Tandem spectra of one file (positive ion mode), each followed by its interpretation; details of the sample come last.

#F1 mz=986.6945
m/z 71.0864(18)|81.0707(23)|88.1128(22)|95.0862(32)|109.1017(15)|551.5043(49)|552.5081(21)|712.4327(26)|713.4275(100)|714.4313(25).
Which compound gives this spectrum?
Fragments with one fitting formula: 109.1017 C8H13+, 95.0862 C7H11+, 88.1128 C5H14N+, 81.0707 C6H9+, 71.0864 C5H11+. Formula: undetermined. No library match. Retention 15.7 min.

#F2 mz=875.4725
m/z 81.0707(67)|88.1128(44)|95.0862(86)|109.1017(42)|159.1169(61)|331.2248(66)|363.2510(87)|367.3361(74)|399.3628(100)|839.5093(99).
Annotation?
Fragments with one fitting formula: 109.1017 C8H13+, 95.0862 C7H11+, 88.1128 C5H14N+, 81.0707 C6H9+. Formula: undetermined. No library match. Retention 15.7 min.

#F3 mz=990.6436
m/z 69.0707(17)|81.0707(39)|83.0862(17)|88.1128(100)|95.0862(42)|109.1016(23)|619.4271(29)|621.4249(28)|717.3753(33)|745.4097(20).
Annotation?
Fragments with one fitting formula: 109.1016 C8H13+, 95.0862 C7H11+, 88.1128 C5H14N+, 83.0862 C6H11+, 81.0707 C6H9+, 69.0707 C5H9+. Formula: undetermined. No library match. Retention 15.7 min.

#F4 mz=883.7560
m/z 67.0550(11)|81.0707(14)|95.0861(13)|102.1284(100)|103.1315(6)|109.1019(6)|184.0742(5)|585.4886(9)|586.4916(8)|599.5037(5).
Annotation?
Tentative composition C56H100NO6+. The selected precursor is its M+1 isotope peak. Confidence 0.61. Retention 15.7 min.

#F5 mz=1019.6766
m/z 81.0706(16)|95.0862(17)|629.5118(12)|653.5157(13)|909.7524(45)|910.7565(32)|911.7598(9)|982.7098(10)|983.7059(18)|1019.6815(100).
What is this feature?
Neutral losses: HCl to 983.7059. Fragments with one fitting formula: 95.0862 C7H11+, 81.0706 C6H9+. Formula: undetermined. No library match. Retention 15.7 min.

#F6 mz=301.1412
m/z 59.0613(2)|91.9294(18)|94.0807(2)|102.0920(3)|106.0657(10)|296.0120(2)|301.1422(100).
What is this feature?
Fragments with one fitting formula: 106.0657 C7H8N+, 59.0613 C2H7N2+. Formula: undetermined. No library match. Retention 15.7 min.

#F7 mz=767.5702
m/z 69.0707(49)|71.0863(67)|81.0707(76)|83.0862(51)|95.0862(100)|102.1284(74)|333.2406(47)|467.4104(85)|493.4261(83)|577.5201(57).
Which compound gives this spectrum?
Fragments with one fitting formula: 102.1284 C6H16N+, 95.0862 C7H11+, 83.0862 C6H11+, 81.0707 C6H9+, 71.0863 C5H11+, 69.0707 C5H9+. Formula: undetermined. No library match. Retention 15.7 min.

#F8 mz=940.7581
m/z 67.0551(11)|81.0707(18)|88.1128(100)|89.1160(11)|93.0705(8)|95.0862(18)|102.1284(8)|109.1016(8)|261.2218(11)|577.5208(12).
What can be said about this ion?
Fragments with one fitting formula: 109.1016 C8H13+, 102.1284 C6H16N+, 95.0862 C7H11+, 93.0705 C7H9+, 88.1128 C5H14N+, 81.0707 C6H9+, 67.0551 C5H7+. Formula: undetermined. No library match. Retention 15.7 min.

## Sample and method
Organism or sample type: Homo sapiens
Mass spectrometer: Q-Exactive
Preparation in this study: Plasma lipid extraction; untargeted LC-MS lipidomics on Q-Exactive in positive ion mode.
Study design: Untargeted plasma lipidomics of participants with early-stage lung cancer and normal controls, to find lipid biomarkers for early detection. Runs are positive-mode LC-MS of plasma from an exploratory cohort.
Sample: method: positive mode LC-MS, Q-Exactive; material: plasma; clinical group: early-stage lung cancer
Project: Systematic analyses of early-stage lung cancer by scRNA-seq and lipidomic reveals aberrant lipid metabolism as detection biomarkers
